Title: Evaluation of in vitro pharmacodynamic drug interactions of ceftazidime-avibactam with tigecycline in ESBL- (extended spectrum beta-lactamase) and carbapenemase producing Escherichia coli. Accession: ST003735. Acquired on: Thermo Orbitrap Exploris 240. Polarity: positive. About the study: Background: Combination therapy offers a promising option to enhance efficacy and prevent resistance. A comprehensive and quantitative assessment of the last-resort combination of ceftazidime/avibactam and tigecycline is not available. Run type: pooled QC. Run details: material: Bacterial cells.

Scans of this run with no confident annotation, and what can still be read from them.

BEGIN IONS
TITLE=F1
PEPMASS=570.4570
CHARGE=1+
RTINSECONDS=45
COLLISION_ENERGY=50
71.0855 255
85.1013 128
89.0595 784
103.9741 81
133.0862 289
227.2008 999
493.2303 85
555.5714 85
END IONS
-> C29H64NO9+; most likely C29H60O9 as [M+NH4]+. No structure assigned. Likely class: Organooxygen compounds. A better scan would help confirm this.
Structure candidates for C29H60O9 [M+NH4]+, most likely first: CCCCCCCCCCCCCOCCOCCOCCOCCOCCOCCOCCOCCO, p=0.29; CC(C)CCCCCCCCCCOCCOCCOCCOCCOCCOCCOCCOCCO, p=0.04; CCCCCCCCCCCOCCOCCOCCOCCOCCOCCOCCOCCOCC (in silico), p=0.04; CCCCCCCCCCOCCOCCOCCOCCOCCOCCOCCOCCOC(C)C, p=0.03; other, p=0.60
Assigned peaks: 227.2008: C14H27O2+; 133.0862: C6H13O3+; 89.0595: C4H9O2+; 85.1013: C6H13+; 71.0855: C5H11+

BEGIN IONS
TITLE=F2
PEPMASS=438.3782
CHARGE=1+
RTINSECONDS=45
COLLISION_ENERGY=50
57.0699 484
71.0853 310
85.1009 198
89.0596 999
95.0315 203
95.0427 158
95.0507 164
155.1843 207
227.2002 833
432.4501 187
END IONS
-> C23H52NO6+; most likely C23H48O6 as [M+NH4]+. No structure assigned. Likely class: Organooxygen compounds.
Structure candidates for C23H48O6 [M+NH4]+, most likely first: 2-[2-[2-[2-(2-tridecoxyethoxy)ethoxy]ethoxy]ethoxy]ethanol, CCCCCCCCCCCCCOCCOCCOCCOCCOCCO, p=0.30; CC(C)CCCCCCCCCCOCCOCCOCCOCCOCCO, p=0.05; other, p=0.65
Assigned peaks: 227.2002: C14H27O2+; 85.1009: C6H13+; 71.0853: C5H11+; 57.0699: C4H9+

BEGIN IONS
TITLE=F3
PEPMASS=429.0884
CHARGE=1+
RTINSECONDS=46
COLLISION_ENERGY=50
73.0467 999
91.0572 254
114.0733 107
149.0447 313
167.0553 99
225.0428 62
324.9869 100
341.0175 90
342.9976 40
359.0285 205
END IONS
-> Reads as siloxane background ion.

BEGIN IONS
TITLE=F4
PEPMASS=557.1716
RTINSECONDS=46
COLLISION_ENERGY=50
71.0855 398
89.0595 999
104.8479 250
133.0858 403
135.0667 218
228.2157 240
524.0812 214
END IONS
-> By mass alone: 135.0667 C6H7N4+, 133.0858 C6H13O3+, 89.0595 C4H9O2+, 71.0855 C5H11+. Commonly read as 133.0858 (polyethylene glycol unit), 89.0595 (polyethylene glycol unit), though other structures fit.

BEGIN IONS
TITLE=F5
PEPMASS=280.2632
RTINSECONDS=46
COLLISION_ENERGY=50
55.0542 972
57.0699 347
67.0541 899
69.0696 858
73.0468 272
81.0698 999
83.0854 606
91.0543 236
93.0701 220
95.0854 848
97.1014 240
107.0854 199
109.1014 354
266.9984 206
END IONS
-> Tentatively the lipid FA 18:2 amide (C18H33NO, [M+H]+).
Assigned peaks: 109.1014: C8H13+; 107.0854: C8H11+; 97.1014: C7H13+; 95.0854: C7H11+; 93.0701: C7H9+; 91.0543: C7H7+; 83.0854: C6H11+; 81.0698: C6H9+; 69.0696: C5H9+; 67.0541: C5H7+; 57.0699: C4H9+; 55.0542: C4H7+

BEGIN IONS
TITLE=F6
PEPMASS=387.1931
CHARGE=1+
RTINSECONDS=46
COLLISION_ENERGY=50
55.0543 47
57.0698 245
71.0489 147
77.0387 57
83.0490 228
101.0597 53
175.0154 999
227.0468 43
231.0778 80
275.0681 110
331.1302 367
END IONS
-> Tentative composition C21H27N2O5+.

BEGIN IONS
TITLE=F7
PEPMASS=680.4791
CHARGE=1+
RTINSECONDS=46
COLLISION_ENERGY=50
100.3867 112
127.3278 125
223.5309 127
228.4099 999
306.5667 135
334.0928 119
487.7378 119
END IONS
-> Tentative composition C42H67NO4P+. A better scan would help confirm this. Much of the strong signal is not assigned to this ion.

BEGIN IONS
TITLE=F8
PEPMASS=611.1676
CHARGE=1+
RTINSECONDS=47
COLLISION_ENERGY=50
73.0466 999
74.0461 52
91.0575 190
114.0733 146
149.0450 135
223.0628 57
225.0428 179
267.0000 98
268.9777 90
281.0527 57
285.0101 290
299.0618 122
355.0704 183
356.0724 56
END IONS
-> Reads as siloxane background ion.

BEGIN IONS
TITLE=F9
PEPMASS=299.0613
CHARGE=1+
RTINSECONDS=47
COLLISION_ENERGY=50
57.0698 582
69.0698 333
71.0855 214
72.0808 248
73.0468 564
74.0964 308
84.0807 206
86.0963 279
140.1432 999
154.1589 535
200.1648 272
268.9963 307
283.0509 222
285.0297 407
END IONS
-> By mass alone: 86.0963 C5H12N+, 84.0807 C5H10N+, 74.0964 C4H12N+, 72.0808 C4H10N+, 71.0855 C5H11+, 69.0698 C5H9+, 57.0698 C4H9+. Commonly read as 86.0963 (leucine or isoleucine immonium), 84.0807 (lysine or pipecolate immonium), though other structures fit. The spectrum may be mixed.

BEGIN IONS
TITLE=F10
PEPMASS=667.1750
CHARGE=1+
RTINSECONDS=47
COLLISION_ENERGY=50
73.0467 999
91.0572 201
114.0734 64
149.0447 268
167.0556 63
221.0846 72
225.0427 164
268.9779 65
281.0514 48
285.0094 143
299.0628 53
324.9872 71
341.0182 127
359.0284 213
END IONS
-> Reads as siloxane background ion.

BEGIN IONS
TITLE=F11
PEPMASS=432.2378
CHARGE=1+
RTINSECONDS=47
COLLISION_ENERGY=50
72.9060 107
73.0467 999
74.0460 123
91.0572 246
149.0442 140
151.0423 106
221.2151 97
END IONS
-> Reads as siloxane background ion.

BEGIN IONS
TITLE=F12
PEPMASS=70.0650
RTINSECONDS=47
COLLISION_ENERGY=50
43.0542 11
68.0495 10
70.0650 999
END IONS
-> Composition C4H8N+; not identified further. May be an in-source fragment.
Assigned peaks: 70.0650: precursor; 43.0542: C3H7+ (loss of HCN)

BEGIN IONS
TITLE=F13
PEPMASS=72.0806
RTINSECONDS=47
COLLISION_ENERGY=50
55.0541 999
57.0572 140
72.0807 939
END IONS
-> Composition C4H10N+; not identified further.
Assigned peaks: 72.0807: precursor; 55.0541: C4H7+ (loss of NH3)

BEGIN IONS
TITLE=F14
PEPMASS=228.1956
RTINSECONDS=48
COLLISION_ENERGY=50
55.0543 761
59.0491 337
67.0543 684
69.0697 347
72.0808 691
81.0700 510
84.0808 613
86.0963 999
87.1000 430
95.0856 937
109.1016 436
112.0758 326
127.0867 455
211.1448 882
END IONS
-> C13H26NO2+; most likely C13H25NO2 as [M+H]+. No structure assigned.
Structure candidates for C13H25NO2 [M+H]+, most likely first: 13-aminotridec-8-enoic acid, NCCCCC=CCCCCCCC(=O)O, p=0.29; 2-aminotridec-12-enoic acid, C=CCCCCCCCCCC(N)C(=O)O, p=0.04; 12-oxotridecanamide, CC(=O)CCCCCCCCCCC(N)=O, p=0.03; other, p=0.64
Assigned peaks: 112.0758: C6H10NO+; 109.1016: C8H13+; 95.0856: C7H11+; 86.0963: C5H12N+; 84.0808: C5H10N+; 81.0700: C6H9+; 72.0808: C4H10N+; 69.0697: C5H9+; 67.0543: C5H7+; 59.0491: C3H7O+; 55.0543: C4H7+

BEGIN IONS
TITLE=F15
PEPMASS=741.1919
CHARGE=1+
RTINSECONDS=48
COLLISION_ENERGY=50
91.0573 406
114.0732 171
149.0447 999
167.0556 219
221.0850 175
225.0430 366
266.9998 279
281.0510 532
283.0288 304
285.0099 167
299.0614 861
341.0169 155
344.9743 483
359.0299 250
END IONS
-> By mass alone: 149.0447 C5H9O5+.

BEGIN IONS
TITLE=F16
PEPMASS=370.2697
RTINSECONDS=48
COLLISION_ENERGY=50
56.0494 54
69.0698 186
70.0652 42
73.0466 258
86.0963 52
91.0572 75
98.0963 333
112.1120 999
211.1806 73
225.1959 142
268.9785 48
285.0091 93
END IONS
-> C19H36N3O4+; most likely C19H35N3O4 as [M+H]+. No structure assigned.
Assigned peaks: 225.1959: C13H25N2O+; 211.1806: C12H23N2O+; 112.1120: C7H14N+; 98.0963: C6H12N+; 86.0963: C5H12N+; 70.0652: C4H8N+; 69.0698: C5H9+; 56.0494: C3H6N+

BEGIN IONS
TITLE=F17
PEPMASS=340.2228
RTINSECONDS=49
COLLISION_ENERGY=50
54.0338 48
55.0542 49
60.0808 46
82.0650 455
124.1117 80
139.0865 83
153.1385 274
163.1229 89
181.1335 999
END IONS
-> Tentative composition C17H30N3O4+. Likely class: Carboxylic acids and derivatives.
Assigned peaks: 181.1335: C10H17N2O+; 163.1229: C10H15N2+; 153.1385: C9H17N2+; 139.0865: C7H11N2O+; 124.1117: C8H14N+; 82.0650: C5H8N+; 60.0808: C3H10N+; 55.0542: C4H7+; 54.0338: C3H4N+

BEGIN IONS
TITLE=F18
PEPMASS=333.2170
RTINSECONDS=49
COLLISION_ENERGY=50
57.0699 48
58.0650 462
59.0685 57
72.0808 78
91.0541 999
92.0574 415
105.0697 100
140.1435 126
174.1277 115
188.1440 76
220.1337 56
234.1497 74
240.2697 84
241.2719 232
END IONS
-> Tentative composition C19H29N2O3+. The spectrum may be mixed.
Assigned peaks: 220.1337: C13H18NO2+; 188.1440: C13H18N+; 174.1277: C12H16N+; 140.1435: C9H18N+; 105.0697: C8H9+; 91.0541: C7H7+; 72.0808: C4H10N+; 58.0650: C3H8N+; 57.0699: C4H9+

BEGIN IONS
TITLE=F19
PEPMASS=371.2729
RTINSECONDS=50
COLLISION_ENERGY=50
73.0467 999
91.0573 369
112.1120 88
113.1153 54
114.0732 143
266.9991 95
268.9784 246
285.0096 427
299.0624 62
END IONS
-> Composition C19H36N3O4+; not identified further. The selected precursor is its M+1 isotope peak. The spectrum may be mixed.

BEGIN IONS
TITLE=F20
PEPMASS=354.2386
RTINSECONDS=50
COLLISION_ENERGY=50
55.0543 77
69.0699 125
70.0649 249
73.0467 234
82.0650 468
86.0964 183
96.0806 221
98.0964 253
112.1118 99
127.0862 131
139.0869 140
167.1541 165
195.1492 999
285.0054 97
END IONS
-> C18H32N3O4+; most likely C18H31N3O4 as [M+H]+. No structure assigned.
Assigned peaks: 195.1492: C11H19N2O+; 167.1541: C10H19N2+; 139.0869: C7H11N2O+; 127.0862: C6H11N2O+; 112.1118: C7H14N+; 98.0964: C6H12N+; 96.0806: C6H10N+; 86.0964: C5H12N+; 82.0650: C5H8N+; 70.0649: C4H8N+; 69.0699: C5H9+; 55.0543: C4H7+

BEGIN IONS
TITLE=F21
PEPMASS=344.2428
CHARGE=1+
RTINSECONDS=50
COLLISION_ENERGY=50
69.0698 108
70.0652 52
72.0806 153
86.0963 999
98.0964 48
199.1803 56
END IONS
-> Composition C18H34NO5+; not identified further. A better scan would help confirm this.
Structure candidates for C18H33NO5 [M+H]+, most likely first: CC(C)CC(NC(=O)CCCCCCCCCCC(=O)O)C(=O)O (in silico), p=0.10; CCC(C)C(NC(=O)CC1CCC(O)C1CCCC(C)O)C(=O)O, p=0.03; other, p=0.87
Assigned peaks: 98.0964: C6H12N+; 86.0963: C5H12N+; 72.0806: C4H10N+; 70.0652: C4H8N+; 69.0698: C5H9+

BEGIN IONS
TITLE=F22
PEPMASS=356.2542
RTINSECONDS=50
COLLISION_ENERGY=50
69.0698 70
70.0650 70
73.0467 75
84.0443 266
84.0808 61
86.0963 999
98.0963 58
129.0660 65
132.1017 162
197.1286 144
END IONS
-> Tentative composition C18H34N3O4+. The spectrum may be mixed.
Assigned peaks: 197.1286: C10H17N2O2+; 132.1017: C6H14NO2+; 129.0660: C5H9N2O2+; 98.0963: C6H12N+; 86.0963: C5H12N+; 84.0808: C5H10N+; 84.0443: C4H6NO+; 70.0650: C4H8N+; 69.0698: C5H9+

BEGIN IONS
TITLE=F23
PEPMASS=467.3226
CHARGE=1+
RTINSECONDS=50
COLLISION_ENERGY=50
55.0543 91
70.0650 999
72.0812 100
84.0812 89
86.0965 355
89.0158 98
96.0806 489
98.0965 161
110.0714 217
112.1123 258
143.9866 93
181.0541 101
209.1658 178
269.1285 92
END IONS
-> Ranked ion formulas (unconfirmed): C24H43N4O5+, score 0.31. By mass alone: 112.1123 C7H14N+, 110.0714 C5H8N3+, 98.0965 C6H12N+, 96.0806 C6H10N+, 86.0965 C5H12N+, 72.0812 C4H10N+, 70.0650 C4H8N+, 55.0543 C4H7+. Commonly read as 110.0714 (histidine immonium), 86.0965 (leucine or isoleucine immonium), 70.0650 (proline immonium), though other structures fit.

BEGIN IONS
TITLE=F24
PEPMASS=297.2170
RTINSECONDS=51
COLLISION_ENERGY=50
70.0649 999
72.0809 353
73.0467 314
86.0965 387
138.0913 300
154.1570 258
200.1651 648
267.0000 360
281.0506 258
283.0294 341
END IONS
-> Tentative composition C16H29N2O3+.
Assigned peaks: 200.1651: C11H22NO2+ (loss of C5H7NO); 138.0913: C8H12NO+; 86.0965: C5H12N+; 72.0809: C4H10N+; 70.0649: C4H8N+

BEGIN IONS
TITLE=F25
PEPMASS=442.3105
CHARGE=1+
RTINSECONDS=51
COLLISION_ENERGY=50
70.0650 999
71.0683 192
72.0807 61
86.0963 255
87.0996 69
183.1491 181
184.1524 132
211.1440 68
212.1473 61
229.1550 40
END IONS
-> Tentative composition C22H41N4O5+. The selected precursor is its M+1 isotope peak.

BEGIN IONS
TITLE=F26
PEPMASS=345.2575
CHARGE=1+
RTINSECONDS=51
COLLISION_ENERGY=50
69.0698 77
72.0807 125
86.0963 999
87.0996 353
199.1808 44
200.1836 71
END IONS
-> [M+H]+ of C17H33N3O4; a weak lead is Leu-Ile-Val, CCC(C)C(NC(=O)C(N)CC(C)C)C(=O)NC(C(=O)O)C(C)C or something close to it. The selected precursor is its M+1 isotope peak.

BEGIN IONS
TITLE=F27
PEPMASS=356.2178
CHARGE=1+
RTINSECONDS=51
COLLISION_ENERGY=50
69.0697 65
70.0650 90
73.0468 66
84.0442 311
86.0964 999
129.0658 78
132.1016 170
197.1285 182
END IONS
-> C17H30N3O5+; most likely C17H29N3O5 as [M+H]+. No structure assigned.
Assigned peaks: 197.1285: C10H17N2O2+; 132.1016: C6H14NO2+; 129.0658: C5H9N2O2+; 86.0964: C5H12N+; 84.0442: C4H6NO+; 70.0650: C4H8N+; 69.0697: C5H9+

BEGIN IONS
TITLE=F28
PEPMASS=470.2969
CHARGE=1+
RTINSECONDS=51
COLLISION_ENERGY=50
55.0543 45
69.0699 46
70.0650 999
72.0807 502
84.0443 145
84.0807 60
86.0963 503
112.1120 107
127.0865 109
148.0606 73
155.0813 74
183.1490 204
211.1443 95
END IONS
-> Tentative composition C22H40N5O6+.
Assigned peaks: 211.1443: C11H19N2O2+; 183.1490: C10H19N2O+; 155.0813: C7H11N2O2+; 148.0606: C5H10NO4+; 127.0865: C6H11N2O+; 112.1120: C7H14N+; 86.0963: C5H12N+; 84.0807: C5H10N+; 84.0443: C4H6NO+; 72.0807: C4H10N+; 70.0650: C4H8N+; 69.0699: C5H9+; 55.0543: C4H7+

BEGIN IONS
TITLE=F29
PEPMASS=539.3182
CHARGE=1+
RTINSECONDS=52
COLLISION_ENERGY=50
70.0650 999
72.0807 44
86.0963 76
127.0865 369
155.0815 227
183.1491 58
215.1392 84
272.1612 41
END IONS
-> [M+H]+ of C25H42N6O7; a weak lead is CCC(C)C(NC(=O)C1CCCN1C(=O)CN)C(=O)NCC(=O)N1CCCC1C(=O)NC(C(=O)O)C(C)C or something close to it. Likely class: Polypeptides.
Structure candidates for C25H42N6O7 [M+H]+, most likely first: CCC(C)C(NC(=O)C1CCCN1C(=O)CN)C(=O)NCC(=O)N1CCCC1C(=O)NC(C(=O)O)C(C)C, p=0.18; CC(C)CC(NC(=O)C1CCCN1C(=O)CN)C(=O)NCC(=O)N1CCCC1C(=O)NC(C(=O)O)C(C)C (in silico), p=0.05; other, p=0.77
Assigned peaks: 215.1392: C10H19N2O3+; 183.1491: C10H19N2O+; 155.0815: C7H11N2O2+; 127.0865: C6H11N2O+; 86.0963: C5H12N+; 72.0807: C4H10N+; 70.0650: C4H8N+
